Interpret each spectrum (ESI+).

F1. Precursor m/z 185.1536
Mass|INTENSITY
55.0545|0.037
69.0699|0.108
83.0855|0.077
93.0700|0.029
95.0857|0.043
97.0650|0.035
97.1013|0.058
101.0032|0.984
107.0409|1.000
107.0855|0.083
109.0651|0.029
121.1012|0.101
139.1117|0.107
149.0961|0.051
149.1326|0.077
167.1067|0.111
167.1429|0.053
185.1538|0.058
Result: Likely formula C11H20O2 ([M+H]+, ion C11H21O2+). Retention time: 266 s.

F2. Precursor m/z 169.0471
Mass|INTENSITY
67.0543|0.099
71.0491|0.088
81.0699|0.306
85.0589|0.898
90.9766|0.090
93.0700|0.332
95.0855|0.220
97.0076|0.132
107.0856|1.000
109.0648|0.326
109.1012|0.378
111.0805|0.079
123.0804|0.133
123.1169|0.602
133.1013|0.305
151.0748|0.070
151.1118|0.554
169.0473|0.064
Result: Tentative composition C6H10NaO4+. Much of the strong signal is not assigned to this ion. Retention time: 275 s.

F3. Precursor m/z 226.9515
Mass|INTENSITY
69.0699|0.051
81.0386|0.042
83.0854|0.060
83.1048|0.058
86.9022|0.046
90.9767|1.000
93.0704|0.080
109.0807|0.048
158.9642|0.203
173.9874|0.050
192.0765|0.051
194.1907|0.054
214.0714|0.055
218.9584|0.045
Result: Likely salt cluster ion: C3HO4F3Na3+. This scan alone may not settle the call. (p = 0.95). Retention time: 268 s.

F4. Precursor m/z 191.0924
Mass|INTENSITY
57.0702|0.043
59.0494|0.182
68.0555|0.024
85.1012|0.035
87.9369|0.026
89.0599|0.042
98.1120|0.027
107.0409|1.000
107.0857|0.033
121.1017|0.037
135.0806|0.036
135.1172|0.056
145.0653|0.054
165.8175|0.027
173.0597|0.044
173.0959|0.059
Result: Losses from the precursor: C5H8O4 to 59.0494. Fragments with one fitting formula: 59.0494 C3H7O+. Retention time: 267 s.

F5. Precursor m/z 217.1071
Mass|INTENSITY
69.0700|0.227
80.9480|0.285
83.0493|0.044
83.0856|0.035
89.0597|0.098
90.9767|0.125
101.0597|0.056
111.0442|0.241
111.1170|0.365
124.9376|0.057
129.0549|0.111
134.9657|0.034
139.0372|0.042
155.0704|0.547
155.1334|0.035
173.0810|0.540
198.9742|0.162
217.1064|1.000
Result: Likely formula C10H16O5 ([M+H]+, ion C10H17O5+). (p = 0.80). Retention time: 283 s.
Candidates, with the chance of each: 47% Lactone G (AA-DEG), O=C1CCCCC(=O)OCCOCCO1 as [M+H]+; 8% bis(2-hydroxyethyl) hexanedioate, O=C(CCCCC(=O)OCCO)OCCO as [M+H-H2O]+; 45% not listed
Peak assignments: 69.0700 C5H9+; 83.0493 C5H7O+; 83.0856 C6H11+; 89.0597 C4H9O2+; 101.0597 C5H9O2+; 111.0442 C6H7O2+; 111.1170 C8H15+; 129.0549 C6H9O3+ (C4H8O2 lost); 155.0704 C8H11O3+ (C2H6O2 lost); 173.0810 C8H13O4+ (C2H4O lost); 217.1064 C10H17O5+ (precursor)

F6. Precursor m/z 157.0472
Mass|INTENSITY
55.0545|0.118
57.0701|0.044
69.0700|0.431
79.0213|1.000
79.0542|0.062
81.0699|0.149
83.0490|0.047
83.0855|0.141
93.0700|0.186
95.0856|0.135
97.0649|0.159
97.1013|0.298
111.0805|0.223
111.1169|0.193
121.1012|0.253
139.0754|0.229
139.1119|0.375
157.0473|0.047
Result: Tentative composition C5H10NaO4+. Much of the strong signal is not assigned to this ion. Retention time: 275 s.

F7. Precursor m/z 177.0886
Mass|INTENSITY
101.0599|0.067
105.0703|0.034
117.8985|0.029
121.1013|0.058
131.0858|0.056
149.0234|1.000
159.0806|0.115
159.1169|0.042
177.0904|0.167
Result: The ion is C9H14NaO2+. This ion alone may not settle the call. Much of the strong signal is not assigned to this ion. Retention time: 270 s.

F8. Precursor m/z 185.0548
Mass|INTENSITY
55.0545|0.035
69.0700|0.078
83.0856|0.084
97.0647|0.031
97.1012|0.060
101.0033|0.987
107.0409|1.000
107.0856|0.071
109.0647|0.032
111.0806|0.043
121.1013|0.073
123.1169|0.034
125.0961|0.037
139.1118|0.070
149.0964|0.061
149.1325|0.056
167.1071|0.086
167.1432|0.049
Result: Not annotated. Retention time: 268 s.

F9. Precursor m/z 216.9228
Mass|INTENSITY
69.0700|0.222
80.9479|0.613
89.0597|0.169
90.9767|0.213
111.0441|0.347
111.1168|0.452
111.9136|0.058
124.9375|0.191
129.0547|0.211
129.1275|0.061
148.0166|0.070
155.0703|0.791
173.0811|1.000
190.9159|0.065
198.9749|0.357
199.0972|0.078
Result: Not annotated. Retention time: 272 s.

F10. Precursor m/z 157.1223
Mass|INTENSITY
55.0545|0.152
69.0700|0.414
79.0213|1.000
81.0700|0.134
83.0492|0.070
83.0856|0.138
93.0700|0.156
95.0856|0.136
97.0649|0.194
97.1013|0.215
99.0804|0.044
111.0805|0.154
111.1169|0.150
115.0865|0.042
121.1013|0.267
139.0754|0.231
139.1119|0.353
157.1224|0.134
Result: Likely formula C9H16O2 ([M+H]+, ion C9H17O2+). (p = 0.95). Retention time: 278 s.
Candidates for C9H16O2 [M+H]+, with the chance of each: 10% Delta-nonalactone, CCCCC1CCCC(=O)O1; 90% not listed
Peak assignments: 55.0545 C4H7+; 69.0700 C5H9+ (C4H8O2 lost); 81.0700 C6H9+ (C3H8O2 lost); 83.0492 C5H7O+ (C4H10O lost); 83.0856 C6H11+ (C3H6O2 lost); 93.0700 C7H9+ (C2H8O2 lost); 95.0856 C7H11+ (C2H6O2 lost); 97.0649 C6H9O+ (C3H8O lost); 97.1013 C7H13+ (C2H4O2 lost); 99.0804 C6H11O+ (C3H6O lost); 111.0805 C7H11O+ (C2H6O lost); 111.1169 C8H15+ (CH2O2 lost); 139.1119 C9H15O+ (H2O lost); 157.1224 C9H17O2+ (precursor)

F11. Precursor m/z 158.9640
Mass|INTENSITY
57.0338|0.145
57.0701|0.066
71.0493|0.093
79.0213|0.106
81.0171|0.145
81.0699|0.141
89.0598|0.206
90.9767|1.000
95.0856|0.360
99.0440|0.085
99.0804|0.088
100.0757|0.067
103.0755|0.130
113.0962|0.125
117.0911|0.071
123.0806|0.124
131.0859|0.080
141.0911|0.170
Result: Unknown. Retention time: 271 s.

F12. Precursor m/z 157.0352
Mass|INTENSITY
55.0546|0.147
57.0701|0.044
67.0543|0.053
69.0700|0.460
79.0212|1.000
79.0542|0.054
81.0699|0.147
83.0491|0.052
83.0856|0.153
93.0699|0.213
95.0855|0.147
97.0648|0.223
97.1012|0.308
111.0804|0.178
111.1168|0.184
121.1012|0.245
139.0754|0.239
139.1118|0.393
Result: Tentative composition C4H13O2S2+. Much of the strong signal is not assigned to this ion. Retention time: 280 s.

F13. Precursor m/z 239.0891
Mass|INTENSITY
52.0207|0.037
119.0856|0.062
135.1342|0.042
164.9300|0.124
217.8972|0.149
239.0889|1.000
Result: Tentative composition C10H16NaO5+. This ion alone may not settle the call. Retention time: 267 s.

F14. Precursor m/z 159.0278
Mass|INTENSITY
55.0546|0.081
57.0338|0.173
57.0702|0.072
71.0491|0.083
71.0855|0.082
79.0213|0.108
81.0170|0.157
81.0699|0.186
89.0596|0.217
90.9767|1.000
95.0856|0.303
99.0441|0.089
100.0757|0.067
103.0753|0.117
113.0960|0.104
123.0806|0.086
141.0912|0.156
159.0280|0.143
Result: Fragments with one fitting formula: 99.0441 C5H7O2+, 71.0491 C4H7O+, 57.0338 C3H5O+, 55.0546 C4H7+. Retention time: 272 s.

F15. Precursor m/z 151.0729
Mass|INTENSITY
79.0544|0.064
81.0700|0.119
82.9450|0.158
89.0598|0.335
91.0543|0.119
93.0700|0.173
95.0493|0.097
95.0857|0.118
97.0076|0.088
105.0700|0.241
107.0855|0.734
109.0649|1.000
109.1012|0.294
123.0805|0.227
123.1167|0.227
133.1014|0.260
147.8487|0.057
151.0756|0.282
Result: Likely formula C9H10O2 ([M+H]+, ion C9H11O2+). (p = 0.78). Retention time: 282 s.
Peak assignments: 79.0544 C6H7+ (C3H4O2 lost); 81.0700 C6H9+ (C3H2O2 lost); 91.0543 C7H7+ (C2H4O2 lost); 93.0700 C7H9+ (C2H2O2 lost); 95.0493 C6H7O+ (C3H4O lost); 95.0857 C7H11+ (C2O2 lost); 105.0700 C8H9+ (CH2O2 lost); 107.0855 C8H11+ (CO2 lost); 109.0649 C7H9O+ (C2H2O lost); 123.0805 C8H11O+ (CO lost); 151.0756 C9H11O2+ (precursor)

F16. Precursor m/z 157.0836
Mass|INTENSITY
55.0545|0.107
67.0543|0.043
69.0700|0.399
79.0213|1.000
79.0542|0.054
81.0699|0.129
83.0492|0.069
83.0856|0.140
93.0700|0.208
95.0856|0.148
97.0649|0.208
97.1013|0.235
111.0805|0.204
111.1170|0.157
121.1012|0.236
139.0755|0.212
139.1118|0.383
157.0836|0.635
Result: Likely formula C6H14O3 ([M+Na]+, ion C6H14NaO3+). Much of the strong signal is not assigned to this ion. Retention time: 280 s.

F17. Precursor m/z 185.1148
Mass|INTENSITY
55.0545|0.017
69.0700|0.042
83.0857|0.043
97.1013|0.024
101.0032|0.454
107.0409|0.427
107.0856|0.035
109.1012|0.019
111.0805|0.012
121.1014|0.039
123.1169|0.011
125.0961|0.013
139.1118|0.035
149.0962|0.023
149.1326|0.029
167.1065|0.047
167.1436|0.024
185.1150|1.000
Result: Tentative composition C8H18NaO3+. Retention time: 277 s.

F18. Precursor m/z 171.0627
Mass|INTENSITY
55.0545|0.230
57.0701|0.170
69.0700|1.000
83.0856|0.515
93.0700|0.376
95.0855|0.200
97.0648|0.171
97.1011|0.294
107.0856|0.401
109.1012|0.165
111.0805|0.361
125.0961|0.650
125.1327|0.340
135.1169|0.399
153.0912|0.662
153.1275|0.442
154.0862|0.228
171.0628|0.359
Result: Likely formula C6H12O4 ([M+Na]+, ion C6H12NaO4+). Retention time: 281 s.

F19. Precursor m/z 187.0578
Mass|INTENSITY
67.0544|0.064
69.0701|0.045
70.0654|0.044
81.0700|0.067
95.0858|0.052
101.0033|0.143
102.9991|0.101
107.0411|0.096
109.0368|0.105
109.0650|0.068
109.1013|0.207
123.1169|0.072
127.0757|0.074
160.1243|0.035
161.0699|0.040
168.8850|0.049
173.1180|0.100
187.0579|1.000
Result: Unassigned. Retention time: 270 s.

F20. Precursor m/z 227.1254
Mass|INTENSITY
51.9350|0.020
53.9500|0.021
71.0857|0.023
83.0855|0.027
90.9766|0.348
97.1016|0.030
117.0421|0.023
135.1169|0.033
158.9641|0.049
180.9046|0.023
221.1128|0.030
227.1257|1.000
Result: The ion is C10H20NaO4+. This ion alone may not settle the call. Retention time: 281 s.

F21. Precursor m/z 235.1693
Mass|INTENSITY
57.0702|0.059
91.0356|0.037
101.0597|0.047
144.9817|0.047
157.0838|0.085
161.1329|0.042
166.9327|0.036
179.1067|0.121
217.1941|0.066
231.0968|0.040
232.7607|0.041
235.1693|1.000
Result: Tentatively 3,5-Ditert-butyl-4-hydroxybenzaldehyde, CC(C)(C)c1cc(C=O)cc(C(C)(C)C)c1O (C15H22O2, [M+H]+). Retention time: 273 s.

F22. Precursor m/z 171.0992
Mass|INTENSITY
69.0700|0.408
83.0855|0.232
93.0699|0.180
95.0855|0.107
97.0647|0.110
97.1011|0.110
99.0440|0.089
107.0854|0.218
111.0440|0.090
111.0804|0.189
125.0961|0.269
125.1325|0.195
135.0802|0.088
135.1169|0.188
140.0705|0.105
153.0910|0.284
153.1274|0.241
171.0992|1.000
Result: Fragments with one fitting formula: 140.0705 C7H10NO2+, 111.0440 C6H7O2+, 99.0440 C5H7O2+, 97.0647 C6H9O+. Retention time: 280 s.

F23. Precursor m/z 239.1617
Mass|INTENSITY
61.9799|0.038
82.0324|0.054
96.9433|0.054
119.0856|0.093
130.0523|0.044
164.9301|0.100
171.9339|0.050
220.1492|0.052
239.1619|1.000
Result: Tentative composition C12H24NaO3+. This ion alone may not settle the call. Retention time: 284 s.

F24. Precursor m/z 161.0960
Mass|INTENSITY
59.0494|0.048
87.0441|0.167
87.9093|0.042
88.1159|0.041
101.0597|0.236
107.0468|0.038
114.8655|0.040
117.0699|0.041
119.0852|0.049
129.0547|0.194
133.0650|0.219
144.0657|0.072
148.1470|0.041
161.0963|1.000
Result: Tentative composition C11H13O+. This scan alone may not settle the call. Retention time: 271 s.

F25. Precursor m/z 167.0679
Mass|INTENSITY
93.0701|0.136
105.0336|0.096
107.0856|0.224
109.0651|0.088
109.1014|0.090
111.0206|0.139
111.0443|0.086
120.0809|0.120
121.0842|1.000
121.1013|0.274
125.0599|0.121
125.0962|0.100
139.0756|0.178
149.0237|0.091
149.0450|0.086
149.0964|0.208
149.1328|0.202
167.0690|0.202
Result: Fragments with one fitting formula: 125.0599 C7H9O2+, 111.0443 C6H7O2+. Retention time: 267 s.

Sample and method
Listed for the study as a whole: Synechococcus, environmental samples
Mass spectrometer: Q Exactive HF
Preparation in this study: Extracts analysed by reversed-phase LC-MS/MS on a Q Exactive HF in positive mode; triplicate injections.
Run details: method: positive mode LC-MS/MS, Q Exactive HF; material: algae extract
Study: DOM Interlab-LCMS 2021 - Lab24
Repository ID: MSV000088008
